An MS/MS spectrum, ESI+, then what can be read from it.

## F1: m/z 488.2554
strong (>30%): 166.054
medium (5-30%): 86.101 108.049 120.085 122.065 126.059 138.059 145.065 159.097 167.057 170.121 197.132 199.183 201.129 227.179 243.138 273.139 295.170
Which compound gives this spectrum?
Best ion formula, uncertain: C20H42NO10S+. The call may need more than this one scan. Observed at 226 s.

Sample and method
Source: Mus musculus
Mass spectrometer: impact
Preparation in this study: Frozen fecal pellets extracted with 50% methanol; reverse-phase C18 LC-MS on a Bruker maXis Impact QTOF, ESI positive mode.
Sample: treatment: Trypanosoma cruzi infection (CL+Luc); method: LC-MS C18 positive ESI, maXis Impact; time: day 64 post-infection; material: feces; health: Chagas disease (infected); infection phase: post; extract: 50% methanol; latitude and longitude as deposited: 32.84 N, 117.26 W
Repository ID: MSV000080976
